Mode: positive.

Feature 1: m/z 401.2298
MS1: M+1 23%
(401.230 1.00)(precursor) (383.219 0.03)(C22H32NaO4+ (loss of H2O)) (369.136 0.01) (370.131 0.01)
ID: Tentative composition C22H34NaO5+. (p = 0.82). Elutes at 12.9 min. CE 32.

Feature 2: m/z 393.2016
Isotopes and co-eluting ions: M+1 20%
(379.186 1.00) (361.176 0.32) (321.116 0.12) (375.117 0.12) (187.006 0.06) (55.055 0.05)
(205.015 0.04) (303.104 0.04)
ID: Mass differences fit CH4O to 361.176. By mass alone: 55.055 C4H7+. Elutes at 12.9 min. CE 32.

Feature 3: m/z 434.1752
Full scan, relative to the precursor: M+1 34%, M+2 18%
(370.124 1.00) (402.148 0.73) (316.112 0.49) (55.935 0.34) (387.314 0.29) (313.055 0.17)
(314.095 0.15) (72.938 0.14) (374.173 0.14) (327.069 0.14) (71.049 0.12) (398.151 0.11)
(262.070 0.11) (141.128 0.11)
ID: By mass alone: 141.128 C9H17O+, 71.049 C4H7O+. Elutes at 12.9 min. CE 32.

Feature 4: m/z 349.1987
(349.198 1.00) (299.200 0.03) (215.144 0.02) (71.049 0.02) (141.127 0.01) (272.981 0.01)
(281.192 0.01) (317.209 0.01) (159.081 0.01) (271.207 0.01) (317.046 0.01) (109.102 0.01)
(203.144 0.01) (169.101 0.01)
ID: By mass alone: 169.101 C13H13+, 141.127 C9H17O+, 109.102 C8H13+, 71.049 C4H7O+. The spectrum may be mixed. Elutes at 12.9 min. CE 32.

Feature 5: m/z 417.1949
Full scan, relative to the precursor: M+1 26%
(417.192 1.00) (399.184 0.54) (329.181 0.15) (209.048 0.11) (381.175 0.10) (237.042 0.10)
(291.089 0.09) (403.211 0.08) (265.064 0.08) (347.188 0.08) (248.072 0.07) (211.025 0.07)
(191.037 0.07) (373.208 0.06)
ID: Likely calcium adduct ion: CaC14H37N2O7S+. (p = 0.50). Elutes at 13.0 min. CE 32.

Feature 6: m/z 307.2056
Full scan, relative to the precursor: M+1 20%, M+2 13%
(307.206 1.00)(precursor) (289.194 0.08)(C22H25+ (loss of H2O)) (237.126 0.08) (223.109 0.07) (279.216 0.05) (195.118 0.05)(C15H15+)
(249.184 0.04) (181.102 0.04)(C14H13+) (167.085 0.04)(C13H11+) (209.095 0.03)(C15H13O+ (loss of C7H14)) (263.181 0.03) (251.144 0.03)(C18H19O+ (loss of C4H8))
(205.101 0.03)(C16H13+) (117.070 0.03)(C9H9+)
ID: Tentative composition C22H27O+. (p = 0.50). Elutes at 13.0 min. CE 32.

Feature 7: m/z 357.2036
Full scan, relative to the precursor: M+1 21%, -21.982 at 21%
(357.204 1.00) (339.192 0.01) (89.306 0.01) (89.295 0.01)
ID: Ion formula C20H30NaO4+; adduct and structure open. Another ion of the same compound would help confirm this. Elutes at 13.0 min. CE 32.

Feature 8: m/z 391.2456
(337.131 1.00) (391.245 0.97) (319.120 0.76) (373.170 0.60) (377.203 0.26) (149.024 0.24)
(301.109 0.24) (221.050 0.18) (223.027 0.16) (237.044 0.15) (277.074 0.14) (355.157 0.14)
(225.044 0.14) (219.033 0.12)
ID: Tentative composition C21H36NaO5+. Another ion of the same compound would help confirm this. Some main peaks are unassigned, so the spectrum may be mixed. The spectrum may be mixed. Elutes at 13.0 min. CE 32.

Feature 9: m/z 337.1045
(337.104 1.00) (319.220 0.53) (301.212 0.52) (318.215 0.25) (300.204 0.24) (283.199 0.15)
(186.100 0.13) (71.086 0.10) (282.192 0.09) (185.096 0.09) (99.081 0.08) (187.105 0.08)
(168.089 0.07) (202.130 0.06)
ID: Ion formula C18H18NaO5+; adduct and structure open. Another ion of the same compound would help confirm this. Some main peaks are unassigned, so the spectrum may be mixed. The spectrum may be mixed. Elutes at 13.0 min. CE 32.

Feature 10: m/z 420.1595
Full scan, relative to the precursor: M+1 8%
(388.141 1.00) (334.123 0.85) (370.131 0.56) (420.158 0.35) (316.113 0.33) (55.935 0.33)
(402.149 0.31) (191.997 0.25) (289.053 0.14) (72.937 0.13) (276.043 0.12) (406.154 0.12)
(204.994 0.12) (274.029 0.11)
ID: Likely iron adduct ion: FeC18H35NO4Cl+. (p = 0.83). Elutes at 13.0 min. CE 32.

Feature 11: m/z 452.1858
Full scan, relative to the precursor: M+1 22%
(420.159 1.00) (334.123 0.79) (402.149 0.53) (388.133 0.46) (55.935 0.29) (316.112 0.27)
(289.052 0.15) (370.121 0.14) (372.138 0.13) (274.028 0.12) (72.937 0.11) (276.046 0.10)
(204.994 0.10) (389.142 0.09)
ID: Likely iron adduct ion: FeC17H37N4O4Cl+. (p = 0.75). Elutes at 13.0 min. CE 32.

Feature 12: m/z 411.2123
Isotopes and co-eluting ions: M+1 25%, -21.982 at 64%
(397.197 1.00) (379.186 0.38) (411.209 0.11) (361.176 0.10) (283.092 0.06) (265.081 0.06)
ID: Mass differences fit CH4O to 379.186. Elutes at 13.0 min. CE 32.

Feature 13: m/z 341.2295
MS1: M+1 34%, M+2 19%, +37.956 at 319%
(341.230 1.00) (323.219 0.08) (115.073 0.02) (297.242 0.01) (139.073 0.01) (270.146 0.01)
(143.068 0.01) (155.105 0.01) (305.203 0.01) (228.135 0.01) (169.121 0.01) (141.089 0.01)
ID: Mass differences fit H2O to 323.219. Elutes at 13.0 min. CE 32.

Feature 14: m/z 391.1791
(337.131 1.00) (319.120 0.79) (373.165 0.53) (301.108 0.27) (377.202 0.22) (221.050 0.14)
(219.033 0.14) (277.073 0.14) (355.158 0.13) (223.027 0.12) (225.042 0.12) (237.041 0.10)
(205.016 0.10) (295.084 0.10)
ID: Likely metal adduct ion. (p = 0.68) The spectrum may be mixed. Elutes at 13.0 min. CE 32.

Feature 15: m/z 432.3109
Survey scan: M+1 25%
(432.310 1.00)(precursor) (386.305 0.09)(C25H40NO2+ (loss of CH2O2)) (202.159 0.05)(C14H20N+) (261.171 0.02) (260.159 0.01) (317.240 0.01)
(274.180 0.01)(C17H24NO2+) (330.240 0.01) (301.216 0.01)(C20H29O2+) (248.161 0.01) (201.152 0.01)(C14H19N+•) (117.070 0.01)(C9H9+)
(108.069 0.01) (131.086 0.01)(C10H11+)
ID: C26H42NO4+; most likely C26H41NO4 as [M+H]+. No structure assigned. (p = 0.82). Elutes at 13.1 min. CE 32.

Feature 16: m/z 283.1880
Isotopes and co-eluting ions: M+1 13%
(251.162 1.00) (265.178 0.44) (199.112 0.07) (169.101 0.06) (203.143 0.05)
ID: Tentative formulas, best first: C14H28NaO4+, score 0.36. Mass differences fit H2O to 265.178, CH4O to 251.162. Elutes at 13.1 min. CE 32.

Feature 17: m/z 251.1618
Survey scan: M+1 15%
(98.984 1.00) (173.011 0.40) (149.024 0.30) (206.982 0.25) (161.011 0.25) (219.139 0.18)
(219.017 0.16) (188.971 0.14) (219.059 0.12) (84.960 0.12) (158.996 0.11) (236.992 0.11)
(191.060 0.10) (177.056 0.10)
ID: No annotation. Elutes at 13.1 min. CE 32.

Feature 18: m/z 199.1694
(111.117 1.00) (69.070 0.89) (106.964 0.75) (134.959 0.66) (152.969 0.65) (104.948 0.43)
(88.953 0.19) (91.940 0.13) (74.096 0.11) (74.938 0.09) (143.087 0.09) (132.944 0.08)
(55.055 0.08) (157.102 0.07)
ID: Ion formula C12H23O2+; adduct and structure open. Some main peaks are unassigned, so the spectrum may be mixed. The spectrum may be mixed. Elutes at 13.1 min. CE 32.

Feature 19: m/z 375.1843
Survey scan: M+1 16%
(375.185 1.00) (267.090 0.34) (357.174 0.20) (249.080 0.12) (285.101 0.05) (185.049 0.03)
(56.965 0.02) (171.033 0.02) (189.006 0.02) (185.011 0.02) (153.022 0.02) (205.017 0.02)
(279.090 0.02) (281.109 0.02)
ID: Likely metal adduct ion. (p = 0.72). Elutes at 13.1 min. CE 32.

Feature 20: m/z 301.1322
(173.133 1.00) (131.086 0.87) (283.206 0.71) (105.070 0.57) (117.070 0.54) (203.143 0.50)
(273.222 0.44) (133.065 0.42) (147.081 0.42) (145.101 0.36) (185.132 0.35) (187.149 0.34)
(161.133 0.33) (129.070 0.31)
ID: By mass alone: 161.133 C12H17+, 145.101 C11H13+, 131.086 C10H11+, 129.070 C10H9+, 117.070 C9H9+, 105.070 C8H9+. The spectrum may be mixed. Elutes at 13.1 min. CE 32.

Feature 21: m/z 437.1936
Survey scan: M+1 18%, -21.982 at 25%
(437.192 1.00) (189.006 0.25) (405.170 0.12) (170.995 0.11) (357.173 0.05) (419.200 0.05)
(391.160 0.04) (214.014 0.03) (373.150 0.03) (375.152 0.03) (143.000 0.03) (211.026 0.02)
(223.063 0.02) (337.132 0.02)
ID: Tentative composition C24H30NaO6+. Another ion of the same compound would help confirm this. Elutes at 13.1 min. CE 32.

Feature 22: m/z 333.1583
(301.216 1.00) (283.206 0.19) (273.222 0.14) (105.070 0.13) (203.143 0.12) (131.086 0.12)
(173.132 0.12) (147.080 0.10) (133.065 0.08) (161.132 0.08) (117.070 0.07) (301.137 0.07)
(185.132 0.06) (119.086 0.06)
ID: By mass alone: 173.132 C13H17+, 161.132 C12H17+, 147.080 C10H11O+, 131.086 C10H11+, 119.086 C9H11+, 117.070 C9H9+, 105.070 C8H9+. The spectrum may be mixed. Elutes at 13.1 min. CE 32.

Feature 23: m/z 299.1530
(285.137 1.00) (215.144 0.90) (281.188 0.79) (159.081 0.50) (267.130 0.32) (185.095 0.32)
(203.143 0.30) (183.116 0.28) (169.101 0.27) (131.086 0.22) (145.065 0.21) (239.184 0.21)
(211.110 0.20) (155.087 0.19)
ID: By mass alone: 169.101 C13H13+, 131.086 C10H11+. The spectrum may be mixed. Elutes at 13.1 min. CE 32.

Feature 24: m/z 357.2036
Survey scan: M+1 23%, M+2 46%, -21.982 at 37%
(357.204 1.00)(precursor) (339.193 0.04)(C20H28NaO3+ (loss of H2O)) (56.965 0.01) (320.230 0.01)
ID: C20H30NaO4+; most likely C20H30O4 as [M+Na]+. No structure assigned. A better scan would help confirm this. (p = 0.71). Elutes at 13.1 min. CE 32.

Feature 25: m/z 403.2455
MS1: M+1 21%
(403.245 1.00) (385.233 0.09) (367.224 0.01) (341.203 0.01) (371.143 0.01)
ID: Ion formula C22H36NaO5+; adduct and structure open. A better scan would help confirm this. Elutes at 13.1 min. CE 32.

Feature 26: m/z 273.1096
(203.143 1.00) (105.070 0.97)(C8H9+) (147.080 0.88)(C10H11O+) (133.065 0.77)(C9H9O+) (161.132 0.73)(C12H17+) (255.211 0.56)
(119.086 0.51)(C9H11+) (159.116 0.49)(C12H15+) (91.054 0.39)(C7H7+) (175.148 0.38) (147.117 0.38)(C11H15+) (133.101 0.33)(C10H13+)
(95.086 0.31)(C7H11+) (189.127 0.29)(C13H17O+ (loss of CHNaO3))
ID: Ion formula C14H18NaO4+; adduct and structure open. Class: Benzene and substituted derivatives. Another ion of the same compound would help confirm this. (p = 0.98) The spectrum may be mixed. Elutes at 13.1 min. CE 32.

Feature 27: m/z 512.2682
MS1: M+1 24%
(512.268 1.00)(precursor) (85.029 0.57)(C4H5O2+) (180.997 0.12) (137.006 0.09)(C7H5OS+) (60.081 0.08)(C3H10N+) (453.190 0.07)
(144.102 0.07)(C7H14NO2+) (155.017 0.06)(C7H7O2S+) (81.071 0.04)(C6H9+) (95.085 0.04)(C7H11+) (351.164 0.04)(C19H27O4S+) (56.915 0.03)
(69.070 0.03)(C5H9+) (119.086 0.03)(C9H11+)
ID: Tentative composition C26H42NO7S+. A better scan would help confirm this. (p = 0.71). Elutes at 13.1 min. CE 32.
Ranked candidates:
17% CC(CCC(=O)NCC(=O)O)C1CCC2C3CC=C4CC(OS(=O)(=O)O)CCC4(C)C3CCC12C as [M+H]+
3% CC(CCC(=O)NCC(=O)O)C1CCC2C3C(O)CC4CC(OS(=O)(=O)O)CCC4(C)C3CCC12C as [M+H-H2O]+
80% something else

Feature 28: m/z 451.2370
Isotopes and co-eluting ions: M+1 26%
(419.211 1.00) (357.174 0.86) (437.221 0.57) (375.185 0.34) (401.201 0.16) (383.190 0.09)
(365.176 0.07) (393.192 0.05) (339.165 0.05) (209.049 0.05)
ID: Tentative formulas, best first: C22H35N4O4S+, score 0.11. Mass differences fit CH4O to 419.211. Elutes at 13.1 min. CE 32.

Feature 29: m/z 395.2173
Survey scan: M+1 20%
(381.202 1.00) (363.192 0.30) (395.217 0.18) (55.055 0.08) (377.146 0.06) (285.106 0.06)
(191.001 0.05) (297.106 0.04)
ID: Tentative formulas, best first: C20H31N2O6+, score 0.38. Mass differences fit CH4O to 363.192. By mass alone: 55.055 C4H7+. Elutes at 13.1 min. CE 32.

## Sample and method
Sample origin: Homo sapiens
Instrument: Thermo Q Exactive HF-X Orbitrap
Run details: clinical group: low semen quality; material: seminal plasma; birth outcome: Live birth; chromatography: Reversed phase; Acquity UPLC HSS T3 C18 (100 x 2.1mm, 1.8um)
Data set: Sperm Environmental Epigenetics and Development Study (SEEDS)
